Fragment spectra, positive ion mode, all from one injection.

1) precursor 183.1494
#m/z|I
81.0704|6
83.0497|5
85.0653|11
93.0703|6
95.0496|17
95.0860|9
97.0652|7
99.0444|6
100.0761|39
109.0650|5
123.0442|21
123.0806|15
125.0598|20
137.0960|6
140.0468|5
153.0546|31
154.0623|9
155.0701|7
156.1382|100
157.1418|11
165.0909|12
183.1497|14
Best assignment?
C10H19N2O+; most likely C10H18N2O as [M+H]+. No structure assigned. (p = 0.81). Eluted at 3.0 min.
Assigned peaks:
- 183.1497 precursor
- 156.1382 C9H18NO+ loss of HCN
- 137.0960 C9H13O+ loss of CH6N2
- 109.0650 C7H9O+ loss of C3H10N2
- 100.0761 C5H10NO+ loss of C5H9N
- 97.0652 C6H9O+ loss of C4H10N2
- 95.0860 C7H11+ loss of C3H8N2O
- 95.0496 C6H7O+ loss of C4H12N2
- 93.0703 C7H9+ loss of C3H10N2O
- 85.0653 C5H9O+ loss of C5H10N2
- 83.0497 C5H7O+ loss of C5H12N2
- 81.0704 C6H9+ loss of C4H10N2O

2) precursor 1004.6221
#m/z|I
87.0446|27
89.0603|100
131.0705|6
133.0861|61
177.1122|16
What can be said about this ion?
Likely OCCOCCOCCOCCOCCOCCOCCOCCOCCOCCOCCOCCOCCOCCOCCOCCOCCOCCOCCOCCOCCOCCO (C44H90O23, [M+NH4]+). Likely class: Organooxygen compounds. (p = 0.75). Eluted at 3.0 min.
Assigned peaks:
- 177.1122 C8H17O4+
- 133.0861 C6H13O3+
- 131.0705 C6H11O3+
- 89.0603 C4H9O2+
- 87.0446 C4H7O2+
Structure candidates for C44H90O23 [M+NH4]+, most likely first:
- OCCOCCOCCOCCOCCOCCOCCOCCOCCOCCOCCOCCOCCOCCOCCOCCOCCOCCOCCOCCOCCOCCO 75%
- none of these 25%

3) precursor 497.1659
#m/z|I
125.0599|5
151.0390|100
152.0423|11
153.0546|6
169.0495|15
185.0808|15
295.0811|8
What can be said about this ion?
Tentatively COc1cc(C(=O)OCC2OC(Oc3cc(OC)c(OC)c(OC)c3)C(O)C(O)C2O)ccc1O or a related isomer (C23H28O12, [M+H]+). (p = 0.53). Eluted at 3.0 min.
Assigned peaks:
- 295.0811 C14H15O7+
- 185.0808 C9H13O4+
- 169.0495 C8H9O4+
- 153.0546 C8H9O3+
- 151.0390 C8H7O3+
- 125.0599 C7H9O2+
Structure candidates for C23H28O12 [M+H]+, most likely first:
- COc1cc(C(=O)OCC2OC(Oc3cc(OC)c(OC)c(OC)c3)C(O)C(O)C2O)ccc1O 53%
- none of these 47%

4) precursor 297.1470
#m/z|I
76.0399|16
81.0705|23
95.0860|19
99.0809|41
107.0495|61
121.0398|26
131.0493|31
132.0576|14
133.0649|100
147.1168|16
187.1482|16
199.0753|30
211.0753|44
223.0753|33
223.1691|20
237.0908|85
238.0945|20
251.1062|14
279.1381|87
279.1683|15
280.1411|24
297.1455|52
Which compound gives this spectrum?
Neutral losses: C2H6O to 251.1062. Fragments with one fitting formula: 147.1168 C11H15+, 107.0495 C7H7O+, 99.0809 C6H11O+, 95.0860 C7H11+, 81.0705 C6H9+, 76.0399 C2H6NO2+. No formula scored well. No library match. Eluted at 3.0 min.

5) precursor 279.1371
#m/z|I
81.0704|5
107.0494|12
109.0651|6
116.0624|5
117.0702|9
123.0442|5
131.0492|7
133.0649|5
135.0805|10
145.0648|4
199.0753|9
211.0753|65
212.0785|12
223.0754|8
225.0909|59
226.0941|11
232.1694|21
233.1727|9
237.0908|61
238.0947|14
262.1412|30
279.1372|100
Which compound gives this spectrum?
Tentatively Oc1ccc2cc1Oc1ccc(cc1)CCC=CC=CC2 or a related isomer (C19H18O2, [M+H]+). (p = 0.51). Eluted at 3.1 min.
Assigned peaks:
- 279.1372 precursor
- 237.0908 C16H13O2+ loss of C3H6
- 225.0909 C15H13O2+ loss of C4H6
- 223.0754 C15H11O2+ loss of C4H8
- 211.0753 C14H11O2+ loss of C5H8
- 199.0753 C13H11O2+ loss of C6H8
- 145.0648 C10H9O+ loss of C9H10O
- 133.0649 C9H9O+ loss of C10H10O
- 131.0492 C9H7O+ loss of C10H12O
- 123.0442 C7H7O2+ loss of C12H12
- 117.0702 C9H9+ loss of C10H10O2
- 109.0651 C7H9O+ loss of C12H10O
- 107.0494 C7H7O+ loss of C12H12O
- 81.0704 C6H9+ loss of C13H10O2
Structure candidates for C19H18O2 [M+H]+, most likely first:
- Oc1ccc2cc1Oc1ccc(cc1)CCC=CC=CC2 41%
- Oc1ccc2cc1-c1cc(ccc1O)CCC=CC=CC2 3%
- none of these 56%

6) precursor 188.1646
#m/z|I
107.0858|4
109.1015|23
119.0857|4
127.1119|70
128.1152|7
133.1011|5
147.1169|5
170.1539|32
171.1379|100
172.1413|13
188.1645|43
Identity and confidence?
[M+H]+ of C10H21NO2; best candidate, uncertain: NAE 8:0, CCCCCCCC(=O)NCCO. (p = 0.53). Eluted at 3.3 min.
Assigned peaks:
- 188.1645 precursor
- 171.1379 C10H19O2+ loss of NH3
- 170.1539 C10H20NO+ loss of H2O
- 127.1119 C8H15O+ loss of C2H7NO
- 109.1015 C8H13+ loss of C2H9NO2
- 107.0858 C8H11+ loss of C2H11NO2
Structure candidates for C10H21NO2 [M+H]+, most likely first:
- NAE 8:0, CCCCCCCC(=O)NCCO 53%
- 2-aminoethyl octanoate, CCCCCCCC(=O)OCCN (in silico) 3%
- none of these 44%

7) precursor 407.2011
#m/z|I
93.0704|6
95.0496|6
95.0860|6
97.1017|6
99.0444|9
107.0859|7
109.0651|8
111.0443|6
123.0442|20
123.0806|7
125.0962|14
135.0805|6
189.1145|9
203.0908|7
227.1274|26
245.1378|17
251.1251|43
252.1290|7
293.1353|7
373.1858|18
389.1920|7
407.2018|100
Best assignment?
Neutral losses: H2O to 389.1920. Fragments with one fitting formula: 123.0442 C7H7O2+, 111.0443 C6H7O2+, 109.0651 C7H9O+, 107.0859 C8H11+, 99.0444 C5H7O2+, 97.1017 C7H13+, 95.0860 C7H11+, 95.0496 C6H7O+, 93.0704 C7H9+. No formula scored well. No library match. Eluted at 3.4 min.

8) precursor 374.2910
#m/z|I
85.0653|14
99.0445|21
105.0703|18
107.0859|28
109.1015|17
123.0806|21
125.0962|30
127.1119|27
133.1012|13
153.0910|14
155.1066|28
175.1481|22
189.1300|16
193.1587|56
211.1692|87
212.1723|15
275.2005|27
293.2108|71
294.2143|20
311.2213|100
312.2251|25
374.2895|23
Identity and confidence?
Tentative composition C20H40NO5+. This scan alone may not settle the call. (p = 0.85). Eluted at 3.4 min.
Assigned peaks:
- 374.2895 precursor
- 311.2213 C18H31O4+ loss of C2H9NO
- 293.2108 C18H29O3+ loss of C2H11NO2
- 275.2005 C18H27O2+ loss of C2H13NO3
- 211.1692 C13H23O2+ loss of C7H17NO3
- 193.1587 C13H21O+ loss of C7H19NO4
- 175.1481 C13H19+ loss of C7H21NO5
- 155.1066 C9H15O2+
- 153.0910 C9H13O2+
- 133.1012 C10H13+
- 127.1119 C8H15O+
- 109.1015 C8H13+
- 107.0859 C8H11+
- 105.0703 C8H9+
- 99.0445 C5H7O2+
- 85.0653 C5H9O+

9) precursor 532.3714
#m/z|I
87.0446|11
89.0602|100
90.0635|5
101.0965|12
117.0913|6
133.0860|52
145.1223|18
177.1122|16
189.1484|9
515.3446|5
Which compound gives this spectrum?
Tentative composition C24H54NO11+. This scan alone may not settle the call. (p = 0.75). Eluted at 3.4 min.
Assigned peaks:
- 515.3446 C24H51O11+ loss of NH3
- 189.1484 C10H21O3+
- 177.1122 C8H17O4+
- 145.1223 C8H17O2+
- 133.0860 C6H13O3+
- 117.0913 C6H13O2+
- 101.0965 C6H13O+
- 89.0602 C4H9O2+
- 87.0446 C4H7O2+

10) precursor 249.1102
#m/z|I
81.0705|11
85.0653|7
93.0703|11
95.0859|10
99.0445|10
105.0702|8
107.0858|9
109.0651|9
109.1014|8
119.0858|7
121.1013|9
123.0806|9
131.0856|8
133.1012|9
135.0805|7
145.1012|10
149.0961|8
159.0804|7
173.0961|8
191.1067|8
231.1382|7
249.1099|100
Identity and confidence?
C12H18NaO4+; most likely C12H18O4 as [M+Na]+. No structure assigned. This scan alone may not settle the call. (p = 0.85). Eluted at 3.4 min.
Assigned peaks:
- 249.1099 precursor
- 191.1067 C12H15O2+ loss of H3NaO2
- 173.0961 C12H13O+ loss of H5NaO3
- 159.0804 C11H11O+ loss of CH7NaO3
- 149.0961 C10H13O+ loss of C2H5NaO3
- 145.1012 C11H13+ loss of CH5NaO4
- 133.1012 C10H13+ loss of C2H5NaO4
- 131.0856 C10H11+ loss of C2H7NaO4
- 121.1013 C9H13+ loss of C3H5NaO4
- 119.0858 C9H11+ loss of C3H7NaO4
- 109.1014 C8H13+ loss of C4H5NaO4
- 109.0651 C7H9O+ loss of C5H9NaO3
- 107.0858 C8H11+ loss of C4H7NaO4
- 105.0702 C8H9+ loss of C4H9NaO4
- 99.0445 C5H7O2+ loss of C7H11NaO2
- 95.0859 C7H11+ loss of C5H7NaO4
- 93.0703 C7H9+ loss of C5H9NaO4
- 85.0653 C5H9O+ loss of C7H9NaO3
- 81.0705 C6H9+ loss of C6H9NaO4

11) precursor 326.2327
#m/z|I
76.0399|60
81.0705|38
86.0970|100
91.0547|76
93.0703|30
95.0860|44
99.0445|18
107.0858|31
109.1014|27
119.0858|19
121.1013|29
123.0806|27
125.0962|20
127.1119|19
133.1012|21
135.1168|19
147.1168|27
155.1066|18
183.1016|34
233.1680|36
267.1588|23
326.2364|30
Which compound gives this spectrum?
A weak lead: FA 16:2;O amide of glycine, C18H31NO4, [M+H]+. (p = 0.77). Eluted at 3.4 min.
Assigned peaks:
- 326.2364 precursor
- 267.1588 C15H23O4+ loss of C3H9N
- 183.1016 C10H15O3+ loss of C8H17NO
- 155.1066 C9H15O2+ loss of C9H17NO2
- 147.1168 C11H15+ loss of C7H17NO4
- 135.1168 C10H15+ loss of C8H17NO4
- 133.1012 C10H13+ loss of C8H19NO4
- 127.1119 C8H15O+ loss of C10H17NO3
- 121.1013 C9H13+
- 119.0858 C9H11+
- 109.1014 C8H13+
- 107.0858 C8H11+
- 99.0445 C5H7O2+
- 95.0860 C7H11+
- 93.0703 C7H9+
- 91.0547 C7H7+
- 86.0970 C5H12N+
- 81.0705 C6H9+
- 76.0399 C2H6NO2+

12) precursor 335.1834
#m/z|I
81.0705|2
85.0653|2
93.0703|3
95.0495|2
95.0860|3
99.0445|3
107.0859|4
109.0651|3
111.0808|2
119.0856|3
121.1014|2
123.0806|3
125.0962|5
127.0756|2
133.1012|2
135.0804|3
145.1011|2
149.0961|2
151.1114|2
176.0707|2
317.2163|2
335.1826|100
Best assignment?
C17H28NaO5+; most likely C17H28O5 as [M+Na]+. No structure assigned. This scan alone may not settle the call. (p = 0.75). Eluted at 3.4 min.
Assigned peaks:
- 335.1826 precursor
- 151.1114 C10H15O+ loss of C7H13NaO4
- 149.0961 C10H13O+ loss of C7H15NaO4
- 145.1011 C11H13+ loss of C6H15NaO5
- 133.1012 C10H13+
- 127.0756 C7H11O2+
- 121.1014 C9H13+
- 119.0856 C9H11+
- 111.0808 C7H11O+
- 109.0651 C7H9O+
- 107.0859 C8H11+
- 99.0445 C5H7O2+
- 95.0860 C7H11+
- 95.0495 C6H7O+
- 93.0703 C7H9+
- 85.0653 C5H9O+
- 81.0705 C6H9+

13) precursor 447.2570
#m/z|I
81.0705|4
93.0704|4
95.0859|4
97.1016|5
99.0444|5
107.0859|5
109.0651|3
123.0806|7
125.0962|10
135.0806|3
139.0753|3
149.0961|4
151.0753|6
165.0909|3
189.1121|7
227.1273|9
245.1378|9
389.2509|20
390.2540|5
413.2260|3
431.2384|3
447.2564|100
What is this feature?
Tentative composition C20H40NaO9+. This ion alone may not settle the call. (p = 0.52). Eluted at 3.4 min.
Assigned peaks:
- 447.2564 precursor
- 389.2509 C18H38NaO7+ loss of C2H2O2
- 245.1378 C12H21O5+
- 227.1273 C12H19O4+
- 189.1121 C9H17O4+
- 165.0909 C10H13O2+
- 151.0753 C9H11O2+
- 149.0961 C10H13O+
- 139.0753 C8H11O2+
- 109.0651 C7H9O+
- 107.0859 C8H11+
- 99.0444 C5H7O2+
- 97.1016 C7H13+
- 95.0859 C7H11+
- 93.0704 C7H9+
- 81.0705 C6H9+

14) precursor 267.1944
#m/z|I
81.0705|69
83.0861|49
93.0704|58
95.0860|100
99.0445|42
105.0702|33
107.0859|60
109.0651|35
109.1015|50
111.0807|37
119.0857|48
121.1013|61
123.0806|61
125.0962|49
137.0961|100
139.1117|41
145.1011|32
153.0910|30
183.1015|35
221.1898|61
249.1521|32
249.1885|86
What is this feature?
Neutral losses: CH2O2 to 221.1898. Fragments with one fitting formula: 139.1117 C9H15O+, 137.0961 C9H13O+, 121.1013 C9H13+, 119.0857 C9H11+, 111.0807 C7H11O+, 109.1015 C8H13+, 109.0651 C7H9O+, 107.0859 C8H11+, 105.0702 C8H9+, 99.0445 C5H7O2+, 95.0860 C7H11+, 93.0704 C7H9+, 83.0861 C6H11+, 81.0705 C6H9+. No formula scored well. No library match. Eluted at 3.4 min.

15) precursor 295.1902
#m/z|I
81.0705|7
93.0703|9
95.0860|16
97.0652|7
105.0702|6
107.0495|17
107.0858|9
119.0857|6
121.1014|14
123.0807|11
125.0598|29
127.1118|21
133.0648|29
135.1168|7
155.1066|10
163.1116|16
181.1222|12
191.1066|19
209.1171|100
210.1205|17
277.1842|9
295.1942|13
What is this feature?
C17H27O4+; most likely C17H26O4 as [M+H]+. No structure assigned. (p = 0.89). Eluted at 3.5 min.
Assigned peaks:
- 209.1171 C12H17O3+ loss of C5H10O
- 191.1066 C12H15O2+ loss of C5H12O2
- 181.1222 C11H17O2+ loss of C6H10O2
- 163.1116 C11H15O+ loss of C6H12O3
- 155.1066 C9H15O2+ loss of C8H12O2
- 135.1168 C10H15+ loss of C7H12O4
- 133.0648 C9H9O+ loss of C8H18O3
- 127.1118 C8H15O+ loss of C9H12O3
- 125.0598 C7H9O2+ loss of C10H18O2
- 121.1014 C9H13+ loss of C8H14O4
- 119.0857 C9H11+ loss of C8H16O4
- 107.0858 C8H11+ loss of C9H16O4
- 107.0495 C7H7O+ loss of C10H20O3
- 105.0702 C8H9+ loss of C9H18O4
- 97.0652 C6H9O+ loss of C11H18O3
- 95.0860 C7H11+
- 93.0703 C7H9+
- 81.0705 C6H9+

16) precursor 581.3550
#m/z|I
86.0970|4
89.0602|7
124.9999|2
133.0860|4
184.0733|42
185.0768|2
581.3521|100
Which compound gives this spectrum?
Fragments with one fitting formula: 133.0860 C6H13O3+, 89.0602 C4H9O2+, 86.0970 C5H12N+. Commonly read as 89.0602 (polyethylene glycol unit), though other structures fit. Candidate ion formulas, none certain: C29H49N4O8+, score 0.12. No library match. Eluted at 3.5 min.

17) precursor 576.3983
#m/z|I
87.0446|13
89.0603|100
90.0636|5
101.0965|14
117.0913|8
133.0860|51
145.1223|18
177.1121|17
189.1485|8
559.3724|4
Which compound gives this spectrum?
Tentative composition C26H58NO12+. This scan alone may not settle the call. (p = 0.62). Eluted at 3.5 min.
Assigned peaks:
- 189.1485 C10H21O3+
- 177.1121 C8H17O4+
- 145.1223 C8H17O2+
- 133.0860 C6H13O3+
- 117.0913 C6H13O2+
- 101.0965 C6H13O+
- 89.0603 C4H9O2+
- 87.0446 C4H7O2+

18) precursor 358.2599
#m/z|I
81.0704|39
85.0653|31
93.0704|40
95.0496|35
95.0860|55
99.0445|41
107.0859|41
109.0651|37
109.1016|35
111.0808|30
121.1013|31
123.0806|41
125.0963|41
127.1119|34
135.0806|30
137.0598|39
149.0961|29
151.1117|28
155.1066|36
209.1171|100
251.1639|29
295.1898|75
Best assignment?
Tentative composition C19H36NO5+. (p = 0.59). Eluted at 3.5 min.
Assigned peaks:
- 295.1898 C17H27O4+ loss of C2H9NO
- 155.1066 C9H15O2+
- 151.1117 C10H15O+
- 149.0961 C10H13O+
- 137.0598 C8H9O2+
- 127.1119 C8H15O+
- 121.1013 C9H13+
- 111.0808 C7H11O+
- 109.1016 C8H13+
- 109.0651 C7H9O+
- 107.0859 C8H11+
- 99.0445 C5H7O2+
- 95.0860 C7H11+
- 95.0496 C6H7O+
- 93.0704 C7H9+
- 85.0653 C5H9O+
- 81.0704 C6H9+

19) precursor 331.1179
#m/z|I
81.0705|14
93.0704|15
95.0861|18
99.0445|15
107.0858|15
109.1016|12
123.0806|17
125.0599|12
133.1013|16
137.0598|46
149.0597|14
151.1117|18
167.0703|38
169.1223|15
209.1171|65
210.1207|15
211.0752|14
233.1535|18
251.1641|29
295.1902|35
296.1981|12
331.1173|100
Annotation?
Composition C18H19O6+; not identified further. This scan alone may not settle the call. (p = 0.91). Eluted at 3.5 min.
Assigned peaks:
- 331.1173 precursor
- 211.0752 C14H11O2+ loss of C4H8O4
- 167.0703 C9H11O3+ loss of C9H8O3
- 151.1117 C10H15O+ loss of C8H4O5
- 149.0597 C9H9O2+ loss of C9H10O4
- 137.0598 C8H9O2+ loss of C10H10O4
- 133.1013 C10H13+ loss of C8H6O6
- 125.0599 C7H9O2+
- 109.1016 C8H13+
- 107.0858 C8H11+
- 99.0445 C5H7O2+
- 95.0861 C7H11+
- 93.0704 C7H9+
- 81.0705 C6H9+

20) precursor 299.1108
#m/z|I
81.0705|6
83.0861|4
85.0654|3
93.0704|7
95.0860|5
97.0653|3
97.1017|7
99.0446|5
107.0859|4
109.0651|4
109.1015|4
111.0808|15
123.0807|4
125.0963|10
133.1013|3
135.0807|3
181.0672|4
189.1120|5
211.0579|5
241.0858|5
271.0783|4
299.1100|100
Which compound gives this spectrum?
[M+Na]+ of C12H20O7; best candidate, uncertain: Triethyl citrate, CCOC(=O)CC(O)(CC(=O)OCC)C(=O)OCC. (p = 0.50). Eluted at 3.5 min.
Assigned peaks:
- 299.1100 precursor
- 271.0783 C10H16NaO7+ loss of C2H4
- 211.0579 C8H12NaO5+ loss of C4H8O2
- 189.1120 C9H17O4+ loss of C3H3NaO3
- 133.1013 C10H13+ loss of C2H7NaO7
- 111.0808 C7H11O+ loss of C5H9NaO6
- 109.1015 C8H13+ loss of C4H7NaO7
- 109.0651 C7H9O+ loss of C5H11NaO6
- 107.0859 C8H11+ loss of C4H9NaO7
- 99.0446 C5H7O2+
- 97.1017 C7H13+
- 97.0653 C6H9O+
- 95.0860 C7H11+
- 93.0704 C7H9+
- 85.0654 C5H9O+
- 83.0861 C6H11+
- 81.0705 C6H9+
Structure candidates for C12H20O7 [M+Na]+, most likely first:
- Triethyl citrate, CCOC(=O)CC(O)(CC(=O)OCC)C(=O)OCC 50%
- CCOC(=O)C(O)C1CCC(C(O)C(=O)OCC)O1 4%
- none of these 46%

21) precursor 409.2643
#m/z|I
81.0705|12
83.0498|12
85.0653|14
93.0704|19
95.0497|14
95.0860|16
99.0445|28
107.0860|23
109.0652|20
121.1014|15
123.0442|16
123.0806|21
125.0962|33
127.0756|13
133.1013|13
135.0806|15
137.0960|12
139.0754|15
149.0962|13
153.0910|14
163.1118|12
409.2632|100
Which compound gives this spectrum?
Fragments with one fitting formula: 163.1118 C11H15O+, 149.0962 C10H13O+, 137.0960 C9H13O+, 133.1013 C10H13+, 127.0756 C7H11O2+, 123.0442 C7H7O2+, 121.1014 C9H13+, 109.0652 C7H9O+, 107.0860 C8H11+, 99.0445 C5H7O2+, 95.0860 C7H11+, 95.0497 C6H7O+, 93.0704 C7H9+, 85.0653 C5H9O+, 83.0498 C5H7O+, 81.0705 C6H9+. No formula scored well. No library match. Eluted at 3.5 min.

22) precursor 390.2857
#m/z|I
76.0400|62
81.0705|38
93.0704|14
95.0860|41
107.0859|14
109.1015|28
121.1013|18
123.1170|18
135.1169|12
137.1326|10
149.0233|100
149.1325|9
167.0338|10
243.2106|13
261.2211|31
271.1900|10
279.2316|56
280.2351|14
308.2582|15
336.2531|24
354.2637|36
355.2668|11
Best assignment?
C20H40NO6+; most likely C20H39NO6 as [M+H]+. No structure assigned. This scan alone may not settle the call. (p = 0.89). Eluted at 3.5 min.
Assigned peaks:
- 354.2637 C20H36NO4+ loss of 2 H2O
- 336.2531 C20H34NO3+ loss of 3 H2O
- 308.2582 C19H34NO2+ loss of CH6O4
- 279.2316 C18H31O2+ loss of C2H9NO4
- 271.1900 C15H27O4+ loss of C5H13NO2
- 261.2211 C18H29O+ loss of C2H11NO5
- 243.2106 C18H27+ loss of C2H13NO6
- 167.0338 C8H7O4+
- 149.1325 C11H17+
- 149.0233 C8H5O3+
- 137.1326 C10H17+
- 135.1169 C10H15+
- 123.1170 C9H15+
- 121.1013 C9H13+
- 109.1015 C8H13+
- 107.0859 C8H11+
- 95.0860 C7H11+
- 93.0704 C7H9+
- 81.0705 C6H9+
- 76.0400 C2H6NO2+
Structure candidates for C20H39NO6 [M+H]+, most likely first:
- O=C(O)CNC(=O)CCCCCCCC(O)C(O)CCCCCCCCO (in silico) 11%
- none of these 89%

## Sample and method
Listed for the study as a whole: Homo sapiens, environmental samples
Instrument: Orbitrap (Q-Exactive)
Preparation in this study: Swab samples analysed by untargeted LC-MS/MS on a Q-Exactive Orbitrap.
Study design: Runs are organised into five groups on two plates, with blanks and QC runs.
Material: swab
